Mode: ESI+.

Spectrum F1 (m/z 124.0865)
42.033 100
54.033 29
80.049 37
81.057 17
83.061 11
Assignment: [M+H]+ of C6H9N3, probably 3,3'-Iminobispropanenitrile, N#CCCNCCC#N. Class: Organonitrogen compounds. Confidence 0.71. Observed at 11.3 min.
Chance of each structure for C6H9N3 [M+H]+: 3,3'-Iminobispropanenitrile, N#CCCNCCC#N, p=71% | 3,5-Dimethylpyrazin-2-amine, Cc1cnc(N)c(C)n1, p=4% | 2,5-dimethylpyrimidin-4-amine, Cc1ncc(C)c(N)n1, p=4% | not listed, p=21%
Peak assignments: m/z 42.033 C2H4N+ (loss of C4H6N2) | m/z 54.033 C3H4N+ (loss of C3H6N2) | m/z 80.049 C5H6N+ (loss of CH4N2) | m/z 83.061 C4H7N2+ (loss of C2H3N)

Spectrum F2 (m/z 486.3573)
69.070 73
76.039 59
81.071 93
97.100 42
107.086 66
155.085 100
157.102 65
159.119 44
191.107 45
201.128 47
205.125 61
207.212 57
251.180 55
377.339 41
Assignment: Tentative composition C30H48NO4+. Confidence 0.82. Observed at 11.4 min.
Peak assignments: m/z 69.070 C5H9+ | m/z 76.039 C2H6NO2+ | m/z 81.071 C6H9+ | m/z 97.100 C7H13+ | m/z 107.086 C8H11+ | m/z 155.085 C12H11+ | m/z 157.102 C12H13+ | m/z 191.107 C12H15O2+ | m/z 201.128 C14H17O+ | m/z 251.180 C19H23+ | m/z 377.339 C25H45O2+

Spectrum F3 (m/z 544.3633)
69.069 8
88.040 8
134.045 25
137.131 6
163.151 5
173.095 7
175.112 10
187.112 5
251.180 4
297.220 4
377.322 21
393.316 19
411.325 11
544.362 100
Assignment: Tentative composition C32H50NO6+. Confidence 0.59. Observed at 11.4 min.
Peak assignments: m/z 69.069 C5H9+ | m/z 88.040 C3H6NO2+ | m/z 134.045 C4H8NO4+ | m/z 137.131 C10H17+ | m/z 173.095 C12H13O+ | m/z 175.112 C12H15O+ | m/z 187.112 C13H15O+ | m/z 297.220 C21H29O+ | m/z 393.316 C28H41O+ | m/z 411.325 C28H43O2+ | m/z 544.362 precursor

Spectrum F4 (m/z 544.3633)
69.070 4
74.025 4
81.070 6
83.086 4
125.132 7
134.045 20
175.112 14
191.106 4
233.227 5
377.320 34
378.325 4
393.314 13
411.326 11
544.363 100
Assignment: Tentative composition C32H50NO6+. Confidence 0.59. Observed at 11.3 min.
Peak assignments: m/z 69.070 C5H9+ | m/z 81.070 C6H9+ | m/z 83.086 C6H11+ | m/z 125.132 C9H17+ | m/z 134.045 C4H8NO4+ | m/z 175.112 C12H15O+ | m/z 191.106 C12H15O2+ | m/z 233.227 C17H29+ | m/z 377.320 C28H41+ | m/z 393.314 C28H41O+ | m/z 411.326 C28H43O2+ | m/z 544.363 precursor

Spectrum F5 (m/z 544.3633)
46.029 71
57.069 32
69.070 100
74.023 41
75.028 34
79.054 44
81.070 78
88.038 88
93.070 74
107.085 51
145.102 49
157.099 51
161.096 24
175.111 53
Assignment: Tentative composition C32H50NO6+. A better scan would help confirm this. Confidence 0.78. Observed at 11.4 min.
Peak assignments: m/z 46.029 CH4NO+ | m/z 57.069 C4H9+ | m/z 69.070 C5H9+ | m/z 74.023 C2H4NO2+ | m/z 79.054 C6H7+ | m/z 81.070 C6H9+ | m/z 88.038 C3H6NO2+ | m/z 93.070 C7H9+ | m/z 107.085 C8H11+ | m/z 145.102 C11H13+ | m/z 161.096 C11H13O+ | m/z 175.111 C12H15O+

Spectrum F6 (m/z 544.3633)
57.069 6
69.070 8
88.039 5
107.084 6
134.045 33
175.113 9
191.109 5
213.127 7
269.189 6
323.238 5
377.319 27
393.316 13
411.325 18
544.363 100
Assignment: Tentative composition C32H50NO6+. Confidence 0.59. Observed at 11.3 min.
Peak assignments: m/z 57.069 C4H9+ | m/z 69.070 C5H9+ | m/z 88.039 C3H6NO2+ | m/z 134.045 C4H8NO4+ | m/z 213.127 C15H17O+ | m/z 269.189 C19H25O+ | m/z 323.238 C23H31O+ | m/z 377.319 C28H41+ | m/z 393.316 C28H41O+ | m/z 411.325 C28H43O2+ | m/z 544.363 precursor

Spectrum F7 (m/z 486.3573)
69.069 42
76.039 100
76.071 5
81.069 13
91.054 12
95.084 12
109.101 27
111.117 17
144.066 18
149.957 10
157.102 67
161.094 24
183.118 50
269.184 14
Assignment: Tentative composition C30H48NO4+. Confidence 0.80. Observed at 11.4 min.
Peak assignments: m/z 69.069 C5H9+ | m/z 76.039 C2H6NO2+ | m/z 81.069 C6H9+ | m/z 91.054 C7H7+ | m/z 95.084 C7H11+ | m/z 109.101 C8H13+ | m/z 111.117 C8H15+ | m/z 157.102 C12H13+

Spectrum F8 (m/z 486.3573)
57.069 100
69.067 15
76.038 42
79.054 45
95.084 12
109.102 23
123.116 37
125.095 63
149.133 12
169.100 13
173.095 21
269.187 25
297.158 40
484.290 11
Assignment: Tentative composition C30H48NO4+. Confidence 0.58. Observed at 11.4 min.
Peak assignments: m/z 57.069 C4H9+ | m/z 76.038 C2H6NO2+ | m/z 79.054 C6H7+ | m/z 95.084 C7H11+ | m/z 109.102 C8H13+ | m/z 123.116 C9H15+ | m/z 125.095 C8H13O+ | m/z 169.100 C13H13+ | m/z 173.095 C12H13O+

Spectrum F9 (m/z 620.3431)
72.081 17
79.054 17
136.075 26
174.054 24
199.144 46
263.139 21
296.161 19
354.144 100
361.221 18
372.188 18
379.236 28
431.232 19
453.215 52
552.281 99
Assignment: Tentative composition C34H46N5O6+. Class: Carboxylic acids and derivatives. Confidence 0.55. Observed at 11.0 min.
Peak assignments: m/z 72.081 C4H10N+ | m/z 79.054 C6H7+ | m/z 136.075 C8H10NO+ | m/z 174.054 C10H8NO2+ | m/z 199.144 C10H19N2O2+ | m/z 263.139 C14H19N2O3+ | m/z 354.144 C19H20N3O4+ | m/z 361.221 C19H29N4O3+ | m/z 372.188 C15H26N5O6+ | m/z 379.236 C24H31N2O2+ | m/z 431.232 C27H31N2O3+ | m/z 453.215 C26H31NO6+• | m/z 552.281 C29H38N5O6+ (loss of C5H8)

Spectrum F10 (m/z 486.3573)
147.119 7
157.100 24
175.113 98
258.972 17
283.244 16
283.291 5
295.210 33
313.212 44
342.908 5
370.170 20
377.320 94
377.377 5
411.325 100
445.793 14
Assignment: Tentative composition C30H48NO4+. Observed at 11.4 min.

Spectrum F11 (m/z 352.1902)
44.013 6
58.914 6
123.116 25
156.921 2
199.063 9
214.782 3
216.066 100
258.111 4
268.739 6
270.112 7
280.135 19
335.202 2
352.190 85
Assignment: Tentative composition C22H26NO3+. Confidence 0.67. Observed at 11.2 min.
Chance of each structure for C22H25NO3 [M+H]+: Leporin B, CC=CC1Oc2c(-c3ccccc3)cn(O)c(=O)c2C2C(C)CCCC12, p=19% | CC=CC1CCC(C)C2c3c(c(-c4ccccc4)cn(O)c3=O)OCC12, p=6% | not listed, p=75%
Peak assignments: m/z 44.013 CH2NO+ | m/z 123.116 C9H15+ | m/z 216.066 C12H10NO3+ | m/z 258.111 C15H16NO3+ (loss of C7H10) | m/z 270.112 C16H16NO3+ (loss of C6H10) | m/z 352.190 precursor

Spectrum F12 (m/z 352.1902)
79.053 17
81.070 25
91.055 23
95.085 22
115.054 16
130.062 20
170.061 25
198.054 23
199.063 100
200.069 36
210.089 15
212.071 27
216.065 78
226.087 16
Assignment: Tentative composition C22H26NO3+. Confidence 0.81. Observed at 11.4 min.
Peak assignments: m/z 79.053 C6H7+ | m/z 81.070 C6H9+ | m/z 91.055 C7H7+ | m/z 95.085 C7H11+ | m/z 115.054 C9H7+ | m/z 198.054 C12H8NO2+ | m/z 199.063 C12H9NO2+• | m/z 216.065 C12H10NO3+ | m/z 226.087 C14H12NO2+

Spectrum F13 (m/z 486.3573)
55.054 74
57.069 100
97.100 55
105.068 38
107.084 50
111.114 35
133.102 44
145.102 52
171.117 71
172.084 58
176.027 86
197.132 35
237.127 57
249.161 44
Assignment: Tentative composition C30H48NO4+. Confidence 0.74. Observed at 11.4 min.
Chance of each structure for C30H44O4 [M+NH4]+: C=C1C(=CC=C2CCCC3(C)C2CCC3C(C)CC2OC(=O)C(=C)C2CCC)CC(O)CC1O, p=21% | C=C1C(=CC=C2CCCC3(C)C2CCC3C(C)C=CC(OC(=O)CC)C2CC2)CC(O)CC1O, p=6% | C=C1C(=CC=C2CCCC3(C)C(CC=CC(OC(=O)C(C)C)C4CC4)CCC23)CC(O)CC1O, p=6% | not listed, p=67%
Peak assignments: m/z 55.054 C4H7+ | m/z 57.069 C4H9+ | m/z 97.100 C7H13+ | m/z 171.117 C13H15+ | m/z 197.132 C15H17+ | m/z 237.127 C17H17O+

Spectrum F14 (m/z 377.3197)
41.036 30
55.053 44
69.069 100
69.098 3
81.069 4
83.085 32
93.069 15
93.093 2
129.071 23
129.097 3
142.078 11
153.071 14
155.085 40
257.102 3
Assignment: Tentative composition C28H41+. A better scan would help confirm this. Observed at 11.1 min.

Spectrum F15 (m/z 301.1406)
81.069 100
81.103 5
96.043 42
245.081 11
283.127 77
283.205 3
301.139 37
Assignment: Tentative composition C16H22NaO4+. A better scan would help confirm this. Observed at 11.4 min.

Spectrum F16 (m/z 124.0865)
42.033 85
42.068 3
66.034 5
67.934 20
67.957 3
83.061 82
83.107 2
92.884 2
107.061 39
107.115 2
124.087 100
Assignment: The ion is C6H10N3+. A better scan would help confirm this. Observed at 11.4 min.

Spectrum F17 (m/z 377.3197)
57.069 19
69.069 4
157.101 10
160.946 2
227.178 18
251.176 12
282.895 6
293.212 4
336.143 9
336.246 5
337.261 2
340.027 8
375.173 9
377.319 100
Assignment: Tentative composition C28H41+. A better scan would help confirm this. Observed at 11.1 min.

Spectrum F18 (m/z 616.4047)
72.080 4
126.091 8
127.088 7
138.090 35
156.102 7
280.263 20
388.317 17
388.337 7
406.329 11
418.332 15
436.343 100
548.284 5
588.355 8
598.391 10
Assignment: C32H58NO10+; most likely C32H57NO10 as [M+H]+. No structure assigned. Confidence 0.86. Observed at 11.2 min.
Peak assignments: m/z 72.080 C4H10N+ | m/z 126.091 C7H12NO+ | m/z 138.090 C8H12NO+ | m/z 156.102 C8H14NO2+ | m/z 280.263 C18H34NO+ | m/z 406.329 C25H44NO3+ | m/z 418.332 C26H44NO3+ | m/z 436.343 C26H46NO4+ | m/z 598.391 C32H56NO9+ (loss of H2O)

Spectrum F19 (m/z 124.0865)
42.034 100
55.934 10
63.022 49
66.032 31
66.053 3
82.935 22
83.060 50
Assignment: The ion is C6H10N3+. A better scan would help confirm this. Confidence 0.98. Observed at 11.1 min.
Peak assignments: m/z 42.034 C2H4N+ (loss of C4H6N2) | m/z 83.060 C4H7N2+ (loss of C2H3N)

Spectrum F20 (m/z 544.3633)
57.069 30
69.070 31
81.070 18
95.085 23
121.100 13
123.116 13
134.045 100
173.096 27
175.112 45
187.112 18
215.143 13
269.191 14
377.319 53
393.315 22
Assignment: C32H50NO6+; most likely C32H49NO6 as [M+H]+. No structure assigned. Confidence 0.86. Observed at 11.3 min.
Peak assignments: m/z 57.069 C4H9+ | m/z 69.070 C5H9+ | m/z 81.070 C6H9+ | m/z 95.085 C7H11+ | m/z 121.100 C9H13+ | m/z 123.116 C9H15+ | m/z 134.045 C4H8NO4+ | m/z 173.096 C12H13O+ | m/z 175.112 C12H15O+ | m/z 187.112 C13H15O+ | m/z 215.143 C15H19O+ | m/z 377.319 C28H41+ | m/z 393.315 C28H41O+

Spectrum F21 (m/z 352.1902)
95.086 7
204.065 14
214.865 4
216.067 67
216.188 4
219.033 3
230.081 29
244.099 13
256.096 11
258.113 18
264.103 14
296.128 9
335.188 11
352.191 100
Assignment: The ion is C22H26NO3+. Observed at 11.1 min.

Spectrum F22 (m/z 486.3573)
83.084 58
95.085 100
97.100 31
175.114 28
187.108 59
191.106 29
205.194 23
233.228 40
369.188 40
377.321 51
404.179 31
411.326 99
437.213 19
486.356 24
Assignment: Tentative composition C30H48NO4+. Confidence 0.69. Observed at 11.4 min.
Chance of each structure for C30H44O4 [M+NH4]+: Ganoderic acid dm, CC(=CCCC(C)C1CCC2(C)C3=C(CCC12C)C1(C)CCC(=O)C(C)(C)C1CC3=O)C(=O)O, p=19% | not listed, p=81%
Peak assignments: m/z 95.085 C7H11+ | m/z 97.100 C7H13+ | m/z 191.106 C12H15O2+ | m/z 205.194 C15H25+ | m/z 377.321 C28H41+ | m/z 411.326 C28H43O2+ (loss of C2H5NO2) | m/z 486.356 precursor

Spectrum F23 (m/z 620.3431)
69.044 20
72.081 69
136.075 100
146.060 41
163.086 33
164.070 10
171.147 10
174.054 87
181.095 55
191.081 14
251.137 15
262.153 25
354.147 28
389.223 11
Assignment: Tentative composition C34H46N5O6+. Confidence 0.80. Observed at 11.0 min.
Peak assignments: m/z 69.044 C3H5N2+ | m/z 72.081 C4H10N+ | m/z 136.075 C8H10NO+ | m/z 146.060 C9H8NO+ | m/z 163.086 C9H11N2O+ | m/z 164.070 C9H10NO2+ | m/z 174.054 C10H8NO2+ | m/z 191.081 C10H11N2O2+ | m/z 262.153 C14H20N3O2+ | m/z 354.147 C24H20NO2+ | m/z 389.223 C25H29N2O2+

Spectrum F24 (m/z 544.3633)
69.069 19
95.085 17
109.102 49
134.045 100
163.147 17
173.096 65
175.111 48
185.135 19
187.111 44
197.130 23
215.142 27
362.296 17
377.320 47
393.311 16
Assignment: Tentative composition C32H50NO6+. A better scan would help confirm this. Confidence 0.76. Observed at 11.4 min.
Peak assignments: m/z 69.069 C5H9+ | m/z 95.085 C7H11+ | m/z 134.045 C4H8NO4+ | m/z 163.147 C12H19+ | m/z 173.096 C12H13O+ | m/z 175.111 C12H15O+ | m/z 187.111 C13H15O+ | m/z 215.142 C15H19O+ | m/z 362.296 C27H38+• | m/z 377.320 C28H41+

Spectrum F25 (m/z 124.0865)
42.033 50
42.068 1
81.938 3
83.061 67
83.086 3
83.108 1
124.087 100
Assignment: The ion is C6H10N3+. A better scan would help confirm this. Confidence 0.98. Observed at 11.1 min.
Peak assignments: m/z 83.061 C4H7N2+ (loss of C2H3N) | m/z 124.087 precursor

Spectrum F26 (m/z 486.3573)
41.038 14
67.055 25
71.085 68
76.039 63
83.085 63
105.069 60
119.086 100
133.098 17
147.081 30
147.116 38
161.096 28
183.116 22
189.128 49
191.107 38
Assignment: Tentative composition C30H48NO4+. Confidence 0.53. Observed at 11.4 min.
Peak assignments: m/z 41.038 C3H5+ | m/z 71.085 C5H11+ | m/z 76.039 C2H6NO2+ | m/z 83.085 C6H11+ | m/z 105.069 C8H9+ | m/z 119.086 C9H11+ | m/z 147.116 C11H15+ | m/z 161.096 C11H13O+ | m/z 183.116 C14H15+ | m/z 191.107 C12H15O2+

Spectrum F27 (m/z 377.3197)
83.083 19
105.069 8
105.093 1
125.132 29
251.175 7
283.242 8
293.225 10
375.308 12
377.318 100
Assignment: Tentative composition C28H41+. Confidence 0.68. Observed at 11.1 min.
Peak assignments: m/z 105.069 C8H9+ | m/z 125.132 C9H17+ | m/z 283.242 C21H31+ (loss of C7H10) | m/z 293.225 C22H29+ (loss of C6H12) | m/z 377.318 precursor

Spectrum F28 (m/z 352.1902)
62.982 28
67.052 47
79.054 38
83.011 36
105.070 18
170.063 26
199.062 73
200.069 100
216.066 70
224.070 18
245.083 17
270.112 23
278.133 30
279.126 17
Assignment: Tentative composition C22H26NO3+. Confidence 0.80. Observed at 11.2 min.
Peak assignments: m/z 79.054 C6H7+ | m/z 105.070 C8H9+ | m/z 199.062 C12H9NO2+• | m/z 200.069 C12H10NO2+ | m/z 224.070 C14H10NO2+ | m/z 270.112 C16H16NO3+ (loss of C6H10) | m/z 279.126 C18H17NO2+•

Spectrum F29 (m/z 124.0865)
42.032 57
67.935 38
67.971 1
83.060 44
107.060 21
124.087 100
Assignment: The ion is C6H10N3+. Observed at 11.1 min.

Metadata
Sample origin: Aspergillus section Flavi
Instrument: Agilent Quadrupole Time-of-Flight LC/MS
Time: 7 days
Material: agar culture plugs
Extract: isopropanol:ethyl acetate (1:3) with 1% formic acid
Medium: Czapek yeast agar (CYA)
Title: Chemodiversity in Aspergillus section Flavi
